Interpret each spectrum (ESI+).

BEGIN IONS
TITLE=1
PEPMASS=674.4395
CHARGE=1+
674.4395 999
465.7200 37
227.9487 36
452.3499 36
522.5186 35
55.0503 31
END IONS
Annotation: Best ion formula, uncertain: C35H65NO9P+. This scan alone may not settle the call. RT = 1310 s

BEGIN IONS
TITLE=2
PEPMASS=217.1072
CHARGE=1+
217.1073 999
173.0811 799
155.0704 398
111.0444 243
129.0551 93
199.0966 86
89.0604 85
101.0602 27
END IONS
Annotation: Losses from the precursor: H2O to 199.0966. Best ion formula, uncertain: C10H17O5+. This scan alone may not settle the call. RT = 1312 s.
Chance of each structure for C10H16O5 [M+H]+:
- Lactone G (AA-DEG), O=C1CCCCC(=O)OCCOCCO1: 0.45
- none of these: 0.55

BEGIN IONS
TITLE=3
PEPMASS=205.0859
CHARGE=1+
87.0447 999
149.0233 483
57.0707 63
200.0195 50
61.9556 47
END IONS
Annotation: Losses from the precursor: C4H8 to 149.0233. Fragment formulas: 149.0233 C8H5O3+, 87.0447 C4H7O2+, 57.0707 C4H9+. [M+H-H2O]+ of C12H14O4, probably Monobutyl phthalate, CCCCOC(=O)c1ccccc1C(=O)O. RT = 1313 s.
Chance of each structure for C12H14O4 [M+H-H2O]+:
- Monobutyl phthalate, CCCCOC(=O)c1ccccc1C(=O)O: 0.80
- none of these: 0.20

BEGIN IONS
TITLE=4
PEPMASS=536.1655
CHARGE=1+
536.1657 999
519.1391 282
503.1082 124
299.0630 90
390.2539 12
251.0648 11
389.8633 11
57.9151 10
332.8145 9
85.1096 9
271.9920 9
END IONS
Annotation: Reads as siloxane background ion. This scan alone may not settle the call. RT = 1314 s

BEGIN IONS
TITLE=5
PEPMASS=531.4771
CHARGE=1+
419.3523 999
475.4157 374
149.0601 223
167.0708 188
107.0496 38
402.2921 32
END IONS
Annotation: Main product ions: 475.4157 C31H55O3+, 419.3523 C27H47O3+, 167.0708 C9H11O3+, 149.0601 C9H9O2+. [M+H]+ of C35H62O3; probably Irganox 1076, CCCCCCCCCCCCCCCCCCOC(=O)CCc1cc(C(C)(C)C)c(O)c(C(C)(C)C)c1 or a near isomer. Likely class: Fatty Acyls. RT = 1315 s.
Chance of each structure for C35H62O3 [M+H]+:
- Irganox 1076, CCCCCCCCCCCCCCCCCCOC(=O)CCc1cc(C(C)(C)C)c(O)c(C(C)(C)C)c1: 0.47
- none of these: 0.53

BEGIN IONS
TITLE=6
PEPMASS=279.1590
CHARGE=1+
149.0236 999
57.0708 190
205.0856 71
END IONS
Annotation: Peaks explained: 149.0236 C8H5O3+, 57.0708 C4H9+. Likely formula C16H22O4 ([M+H]+, ion C16H23O4+). RT = 1319 s.
Chance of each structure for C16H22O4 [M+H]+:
- Dibutyl phthalate, CCCCOC(=O)c1ccccc1C(=O)OCCCC: 0.30
- Diisobutyl phthalate, CC(C)COC(=O)c1ccccc1C(=O)OCC(C)C: 0.07
- none of these: 0.63

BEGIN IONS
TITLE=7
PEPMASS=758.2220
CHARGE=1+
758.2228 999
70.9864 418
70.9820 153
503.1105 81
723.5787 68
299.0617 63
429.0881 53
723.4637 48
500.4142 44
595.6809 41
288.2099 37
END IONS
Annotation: Reads as siloxane background ion. This scan alone may not settle the call. RT = 1320 s

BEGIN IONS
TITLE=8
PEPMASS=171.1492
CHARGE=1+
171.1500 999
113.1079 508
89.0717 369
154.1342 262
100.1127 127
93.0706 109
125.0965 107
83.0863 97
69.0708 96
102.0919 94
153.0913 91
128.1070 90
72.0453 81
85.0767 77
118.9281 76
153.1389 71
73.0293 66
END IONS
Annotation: Losses from the precursor: H2O to 153.1389. Assigned ions: 113.1079 C6H13N2+, 100.1127 C6H14N+, 93.0706 C7H9+, 89.0717 C3H9N2O+. Likely formula C9H18N2O ([M+H]+, ion C9H19N2O+). RT = 1323 s

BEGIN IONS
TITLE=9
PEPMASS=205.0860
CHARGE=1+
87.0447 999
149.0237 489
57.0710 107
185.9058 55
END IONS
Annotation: Losses from the precursor: C4H8 to 149.0237. Main product ions: 149.0237 C8H5O3+, 87.0447 C4H7O2+. [M+H-H2O]+ of C12H14O4, probably Monobutyl phthalate, CCCCOC(=O)c1ccccc1C(=O)O. RT = 1325 s.
Chance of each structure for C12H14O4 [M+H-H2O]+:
- Monobutyl phthalate, CCCCOC(=O)c1ccccc1C(=O)O: 0.80
- none of these: 0.20

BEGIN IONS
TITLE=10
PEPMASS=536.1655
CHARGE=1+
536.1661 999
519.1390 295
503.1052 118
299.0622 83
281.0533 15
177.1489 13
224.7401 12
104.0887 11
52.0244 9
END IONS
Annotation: Reads as siloxane background ion. This scan alone may not settle the call. RT = 1325 s

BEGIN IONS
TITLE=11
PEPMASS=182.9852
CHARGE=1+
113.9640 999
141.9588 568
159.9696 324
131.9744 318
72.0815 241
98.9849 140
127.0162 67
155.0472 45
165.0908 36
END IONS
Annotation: Reads as inorganic or metal-containing ion. RT = 1326 s

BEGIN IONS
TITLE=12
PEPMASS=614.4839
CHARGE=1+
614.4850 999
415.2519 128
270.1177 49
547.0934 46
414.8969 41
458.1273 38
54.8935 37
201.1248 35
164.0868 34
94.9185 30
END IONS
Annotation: Best ion formula, uncertain: C31H68NO10+. This scan alone may not settle the call. RT = 1327 s

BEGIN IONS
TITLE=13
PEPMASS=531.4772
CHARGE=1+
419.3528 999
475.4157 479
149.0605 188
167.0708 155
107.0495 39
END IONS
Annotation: Fragments: 475.4157 C31H55O3+, 419.3528 C27H47O3+, 149.0605 C9H9O2+. [M+H]+ of C35H62O3; probably Irganox 1076, CCCCCCCCCCCCCCCCCCOC(=O)CCc1cc(C(C)(C)C)c(O)c(C(C)(C)C)c1 or a near isomer. RT = 1328 s.
Chance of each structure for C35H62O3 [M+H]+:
- Irganox 1076, CCCCCCCCCCCCCCCCCCOC(=O)CCc1cc(C(C)(C)C)c(O)c(C(C)(C)C)c1: 0.47
- none of these: 0.53

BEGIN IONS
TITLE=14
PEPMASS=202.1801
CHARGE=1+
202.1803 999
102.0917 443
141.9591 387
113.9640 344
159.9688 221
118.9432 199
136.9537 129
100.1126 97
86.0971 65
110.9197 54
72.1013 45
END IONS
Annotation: Fragments: 102.0917 C5H12NO+, 100.1126 C6H14N+, 86.0971 C5H12N+. Composition C11H24NO2+; not identified further. RT = 1329 s

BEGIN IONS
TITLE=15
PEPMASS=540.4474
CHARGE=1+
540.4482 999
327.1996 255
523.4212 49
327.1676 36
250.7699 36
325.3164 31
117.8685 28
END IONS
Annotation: Tentative formulas, best first: C32H62NO3S+, score 0.09. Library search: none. RT = 1329 s

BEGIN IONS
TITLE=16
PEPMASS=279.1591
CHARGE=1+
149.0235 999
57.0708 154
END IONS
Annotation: Peaks explained: 149.0235 C8H5O3+, 57.0708 C4H9+. Best ion formula, uncertain: C16H23O4+. RT = 1331 s

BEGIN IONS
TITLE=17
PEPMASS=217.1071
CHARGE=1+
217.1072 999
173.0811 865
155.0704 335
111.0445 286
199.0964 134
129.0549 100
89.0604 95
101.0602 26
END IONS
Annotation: Losses from the precursor: H2O to 199.0964. Likely formula C10H16O5 ([M+H]+, ion C10H17O5+). This scan alone may not settle the call. RT = 1333 s.
Chance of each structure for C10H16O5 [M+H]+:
- Lactone G (AA-DEG), O=C1CCCCC(=O)OCCOCCO1: 0.45
- none of these: 0.55

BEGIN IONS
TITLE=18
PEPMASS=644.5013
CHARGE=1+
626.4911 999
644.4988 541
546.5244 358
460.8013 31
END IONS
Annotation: Tentatively the lipid CerP 36:2;O2 (C36H70NO6P, [M+H]+). This scan alone may not settle the call. RT = 1333 s

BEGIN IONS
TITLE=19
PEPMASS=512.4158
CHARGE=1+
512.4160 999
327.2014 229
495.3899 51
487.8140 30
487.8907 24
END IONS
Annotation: Best ion formula, uncertain: C26H58NO8+. This scan alone may not settle the call. RT = 1334 s.
Chance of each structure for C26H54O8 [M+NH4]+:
- Dodecylheptaglycol, CCCCCCCCCCCCOCCOCCOCCOCCOCCOCCOCCO: 0.11
- CCCCCCCCCCC(C)OCCOCCOCCOCCOCCOCCOCCO (in silico): 0.04
- CCCCCCCC(CCCC)OCCOCCOCCOCCOCCOCCOCCO: 0.04
- none of these: 0.81

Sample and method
Acquired on: Q Exactive
Material: lipid standard mix
Run type: standard
Dataset: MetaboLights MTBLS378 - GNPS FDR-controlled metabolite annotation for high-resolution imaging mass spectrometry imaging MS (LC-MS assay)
